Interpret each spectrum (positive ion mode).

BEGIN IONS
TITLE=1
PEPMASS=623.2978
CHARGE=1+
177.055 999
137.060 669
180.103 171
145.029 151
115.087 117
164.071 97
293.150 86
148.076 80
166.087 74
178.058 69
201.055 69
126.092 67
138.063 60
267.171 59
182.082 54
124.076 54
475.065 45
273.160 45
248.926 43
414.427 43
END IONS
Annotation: Fragments with one fitting formula: 137.060 C8H9O2+, 126.092 C7H12NO+, 124.076 C7H10NO+, 115.087 C5H11N2O+. Ranked ion formulas (unconfirmed): C34H43N2O9+ (score 0.16, explains 83%). Observed at 3.4 min.

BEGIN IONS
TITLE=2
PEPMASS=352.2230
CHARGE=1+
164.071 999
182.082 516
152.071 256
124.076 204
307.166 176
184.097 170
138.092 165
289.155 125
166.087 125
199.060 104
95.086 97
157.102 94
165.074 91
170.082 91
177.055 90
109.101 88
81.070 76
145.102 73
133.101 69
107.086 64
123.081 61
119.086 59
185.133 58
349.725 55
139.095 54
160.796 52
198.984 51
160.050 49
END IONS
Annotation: Precursor loses C2H7N to 307.166. Fragments with one fitting formula: 170.082 C8H12NO3+, 166.087 C9H12NO2+, 157.102 C12H13+, 152.071 C8H10NO2+, 145.102 C11H13+, 138.092 C8H12NO+, 133.101 C10H13+, 124.076 C7H10NO+, 123.081 C8H11O+, 119.086 C9H11+, 109.101 C8H13+, 107.086 C8H11+, 95.086 C7H11+, 81.070 C6H9+. Ranked ion formulas (unconfirmed): C18H30N3O4+ (score 0.19, explains 96%). Observed at 2.8 min.

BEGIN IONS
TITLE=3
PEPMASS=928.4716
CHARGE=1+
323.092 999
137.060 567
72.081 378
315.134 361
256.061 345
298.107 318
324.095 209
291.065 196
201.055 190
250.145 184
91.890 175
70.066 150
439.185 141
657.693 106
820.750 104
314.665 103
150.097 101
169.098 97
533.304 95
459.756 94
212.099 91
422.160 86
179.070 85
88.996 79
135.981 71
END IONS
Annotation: Fragments with one fitting formula: 72.081 C4H10N+, 70.066 C4H8N+. Observed at 3.4 min.

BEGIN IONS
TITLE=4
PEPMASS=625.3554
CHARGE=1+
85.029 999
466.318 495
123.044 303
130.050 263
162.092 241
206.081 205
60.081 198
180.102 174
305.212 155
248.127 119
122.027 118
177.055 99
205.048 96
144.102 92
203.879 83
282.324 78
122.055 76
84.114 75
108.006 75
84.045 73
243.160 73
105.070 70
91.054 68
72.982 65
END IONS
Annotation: Fragments with one fitting formula: 144.102 C7H14NO2+, 130.050 C5H8NO3+, 123.044 C7H7O2+, 105.070 C8H9+, 91.054 C7H7+, 85.029 C4H5O2+, 84.045 C4H6NO+, 60.081 C3H10N+. Observed at 3.8 min.

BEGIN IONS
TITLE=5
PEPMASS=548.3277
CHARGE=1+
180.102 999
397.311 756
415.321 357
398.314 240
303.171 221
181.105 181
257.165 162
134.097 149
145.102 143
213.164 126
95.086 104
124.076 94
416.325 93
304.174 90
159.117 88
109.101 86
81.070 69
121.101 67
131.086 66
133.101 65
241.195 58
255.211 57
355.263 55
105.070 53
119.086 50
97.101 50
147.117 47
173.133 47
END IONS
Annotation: Ion formula C27H50NO8S+; adduct and structure open. Observed at 4.1 min.

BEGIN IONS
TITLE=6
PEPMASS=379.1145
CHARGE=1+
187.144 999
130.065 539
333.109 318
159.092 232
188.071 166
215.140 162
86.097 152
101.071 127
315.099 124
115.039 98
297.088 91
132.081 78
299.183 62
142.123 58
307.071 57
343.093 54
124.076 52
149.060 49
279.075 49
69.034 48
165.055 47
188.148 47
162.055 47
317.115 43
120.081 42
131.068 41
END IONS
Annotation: Precursor loses CH2O2 to 333.109, CH2O2 + H2O to 315.099. Ranked ion formulas (unconfirmed): C17H19N2O8+ (score 0.84, explains 85%); C18H23N2O3S2+ (score 0.16, explains 93%). If right, neutral C17H18N2O8, [M+H]+. Under C17H19N2O8+: fragments: 343.093 C17H15N2O6+, 333.109 C16H17N2O6+, 315.099 C16H15N2O5+, 297.088 C16H13N2O4+, 188.071 C11H10NO2+, 165.055 C9H9O3+, 162.055 C9H8NO2+, 159.092 C10H11N2+, 149.060 C9H9O2+, 132.081 C9H10N+, 130.065 C9H8N+, 124.076 C7H10NO+, 120.081 C8H10N+, 115.039 C5H7O3+, 101.071 C4H9N2O+, 86.097 C5H12N+, 69.034 C4H5O+. Observed at 2.6 min.

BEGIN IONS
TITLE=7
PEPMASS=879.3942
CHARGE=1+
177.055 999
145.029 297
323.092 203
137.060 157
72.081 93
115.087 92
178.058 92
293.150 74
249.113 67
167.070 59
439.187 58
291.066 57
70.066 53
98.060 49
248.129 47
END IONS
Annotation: Fragments with one fitting formula: 115.087 C5H11N2O+, 72.081 C4H10N+, 70.066 C4H8N+. Observed at 3.5 min.

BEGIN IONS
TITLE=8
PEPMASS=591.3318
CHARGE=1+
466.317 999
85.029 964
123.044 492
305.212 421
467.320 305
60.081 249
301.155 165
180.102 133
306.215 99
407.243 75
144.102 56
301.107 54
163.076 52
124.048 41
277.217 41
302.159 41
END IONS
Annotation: Fragments with one fitting formula: 144.102 C7H14NO2+, 123.044 C7H7O2+, 85.029 C4H5O2+, 60.081 C3H10N+. Observed at 3.9 min.

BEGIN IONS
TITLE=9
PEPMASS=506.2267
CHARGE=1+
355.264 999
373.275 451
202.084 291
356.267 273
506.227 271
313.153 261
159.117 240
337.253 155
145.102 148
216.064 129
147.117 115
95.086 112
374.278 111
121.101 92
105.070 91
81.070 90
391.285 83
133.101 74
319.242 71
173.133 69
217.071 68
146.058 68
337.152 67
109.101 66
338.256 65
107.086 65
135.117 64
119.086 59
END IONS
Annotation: C26H33N3NaO6+; most likely C26H33N3O6 as [M+Na]+. No structure assigned. Observed at 3.6 min.

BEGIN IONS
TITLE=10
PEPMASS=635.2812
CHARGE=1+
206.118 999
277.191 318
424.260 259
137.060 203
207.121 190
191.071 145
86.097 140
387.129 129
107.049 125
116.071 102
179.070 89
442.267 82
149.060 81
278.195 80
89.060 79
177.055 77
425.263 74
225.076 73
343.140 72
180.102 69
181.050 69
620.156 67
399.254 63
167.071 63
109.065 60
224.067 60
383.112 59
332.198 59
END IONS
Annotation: Fragments with one fitting formula: 167.071 C9H11O3+, 116.071 C5H10NO2+, 109.065 C7H9O+, 107.049 C7H7O+, 89.060 C4H9O2+, 86.097 C5H12N+. Observed at 3.3 min.

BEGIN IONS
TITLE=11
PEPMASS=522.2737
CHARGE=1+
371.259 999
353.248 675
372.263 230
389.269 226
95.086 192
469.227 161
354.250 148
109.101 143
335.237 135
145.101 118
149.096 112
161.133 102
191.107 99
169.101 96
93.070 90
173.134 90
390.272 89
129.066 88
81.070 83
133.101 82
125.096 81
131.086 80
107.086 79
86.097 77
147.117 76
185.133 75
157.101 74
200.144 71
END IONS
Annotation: Ion formula C24H44NO9S+; adduct and structure open. Observed at 3.9 min.

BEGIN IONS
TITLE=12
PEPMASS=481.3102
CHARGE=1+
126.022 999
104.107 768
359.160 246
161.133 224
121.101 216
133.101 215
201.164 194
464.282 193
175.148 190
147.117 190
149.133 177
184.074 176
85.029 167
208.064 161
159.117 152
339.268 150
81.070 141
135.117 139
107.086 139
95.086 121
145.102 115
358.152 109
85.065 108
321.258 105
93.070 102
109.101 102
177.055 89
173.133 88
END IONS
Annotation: Ranked ion formulas (unconfirmed): C26H45N2O4S+ (score 0.86, explains 95%). Under C26H45N2O4S+: assigned ions: 464.282 C26H42NO4S+, 339.268 C24H35O+, 208.064 C7H14NO4S+, 201.164 C15H21+, 177.055 C10H9O3+, 175.148 C13H19+, 173.133 C13H17+, 161.133 C12H17+, 159.117 C12H15+, 149.133 C11H17+, 147.117 C11H15+, 145.102 C11H13+, 135.117 C10H15+, 133.101 C10H13+, 126.022 C2H8NO3S+, 121.101 C9H13+, 109.101 C8H13+, 107.086 C8H11+, 104.107 C5H14NO+, 95.086 C7H11+, 93.070 C7H9+, 85.065 C5H9O+, 85.029 C4H5O2+, 81.070 C6H9+. Observed at 3.6 min.

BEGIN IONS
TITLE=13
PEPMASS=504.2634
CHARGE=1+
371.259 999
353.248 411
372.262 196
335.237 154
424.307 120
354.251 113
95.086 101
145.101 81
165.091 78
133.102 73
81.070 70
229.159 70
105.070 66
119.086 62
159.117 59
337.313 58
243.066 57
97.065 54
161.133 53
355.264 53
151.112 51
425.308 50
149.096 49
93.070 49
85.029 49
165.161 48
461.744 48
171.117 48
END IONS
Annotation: C24H42NO8S+; most likely C24H38O8S as [M+NH4]+. No structure assigned. Observed at 4.0 min.

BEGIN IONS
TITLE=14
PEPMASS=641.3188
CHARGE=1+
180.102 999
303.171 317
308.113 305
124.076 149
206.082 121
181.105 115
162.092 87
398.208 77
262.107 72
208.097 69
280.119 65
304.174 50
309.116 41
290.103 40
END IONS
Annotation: Fragments with one fitting formula: 124.076 C7H10NO+. Ranked ion formulas (unconfirmed): C33H45N4O9+ (score 0.12, explains 95%). Observed at 3.7 min.

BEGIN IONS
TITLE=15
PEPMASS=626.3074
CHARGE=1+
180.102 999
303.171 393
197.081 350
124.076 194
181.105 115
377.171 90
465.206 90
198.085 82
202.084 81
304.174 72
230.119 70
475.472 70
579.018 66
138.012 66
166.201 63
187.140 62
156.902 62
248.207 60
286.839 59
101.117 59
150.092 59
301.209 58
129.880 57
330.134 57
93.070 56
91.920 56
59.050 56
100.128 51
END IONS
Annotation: Fragments with one fitting formula: 150.092 C9H12NO+, 124.076 C7H10NO+, 93.070 C7H9+, 59.050 C3H7O+. Observed at 3.6 min.

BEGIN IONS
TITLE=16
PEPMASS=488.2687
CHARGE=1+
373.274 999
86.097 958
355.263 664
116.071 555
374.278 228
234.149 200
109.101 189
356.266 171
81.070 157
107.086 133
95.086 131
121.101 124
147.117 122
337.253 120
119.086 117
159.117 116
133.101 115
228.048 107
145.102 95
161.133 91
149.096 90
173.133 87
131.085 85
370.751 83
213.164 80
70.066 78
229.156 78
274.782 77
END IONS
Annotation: Fragments with one fitting formula: 173.133 C13H17+, 161.133 C12H17+, 159.117 C12H15+, 149.096 C10H13O+, 147.117 C11H15+, 145.102 C11H13+, 133.101 C10H13+, 131.085 C10H11+, 121.101 C9H13+, 119.086 C9H11+, 116.071 C5H10NO2+, 109.101 C8H13+, 107.086 C8H11+, 95.086 C7H11+, 86.097 C5H12N+, 81.070 C6H9+, 70.066 C4H8N+. Observed at 3.9 min.

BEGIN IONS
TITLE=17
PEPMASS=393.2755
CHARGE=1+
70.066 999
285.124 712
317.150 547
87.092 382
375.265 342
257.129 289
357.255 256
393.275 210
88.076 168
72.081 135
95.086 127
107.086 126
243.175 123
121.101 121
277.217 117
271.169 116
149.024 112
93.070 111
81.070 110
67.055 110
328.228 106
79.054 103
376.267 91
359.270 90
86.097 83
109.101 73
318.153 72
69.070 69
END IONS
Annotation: Ion formula probably C22H37N2O4+. This scan alone may not settle the call. Observed at 3.5 min.
Assigned peaks: 393.275: precursor; 375.265: C22H35N2O3+; 357.255: C22H33N2O2+; 328.228: C21H30NO2+; 277.217: C18H29O2+; 243.175: C17H23O+; 149.024: C8H5O3+; 121.101: C9H13+; 109.101: C8H13+; 107.086: C8H11+; 95.086: C7H11+; 93.070: C7H9+; 88.076: C4H10NO+; 87.092: C4H11N2+; 86.097: C5H12N+; 81.070: C6H9+; 79.054: C6H7+; 72.081: C4H10N+; 70.066: C4H8N+; 69.070: C5H9+; 67.055: C5H7+

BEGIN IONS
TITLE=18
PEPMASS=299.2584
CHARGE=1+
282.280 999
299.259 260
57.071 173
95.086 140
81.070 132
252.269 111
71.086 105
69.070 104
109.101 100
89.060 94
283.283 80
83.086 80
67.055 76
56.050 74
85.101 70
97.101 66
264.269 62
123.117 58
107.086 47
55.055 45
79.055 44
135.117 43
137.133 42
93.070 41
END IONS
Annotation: C18H35O3+; most likely C18H34O3 as [M+H]+. No structure assigned. Much of the strong signal is not assigned to this ion. Observed at 4.8 min.

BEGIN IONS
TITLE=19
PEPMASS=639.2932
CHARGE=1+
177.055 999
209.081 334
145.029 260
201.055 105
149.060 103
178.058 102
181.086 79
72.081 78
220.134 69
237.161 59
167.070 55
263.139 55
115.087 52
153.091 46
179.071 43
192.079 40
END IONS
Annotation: Fragments with one fitting formula: 115.087 C5H11N2O+, 72.081 C4H10N+. Observed at 3.0 min.

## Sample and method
Organism: Mus musculus
Instrument: Q Exactive
Run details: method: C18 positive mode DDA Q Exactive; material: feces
Title: Maternal Infant Mouse Antibiotics
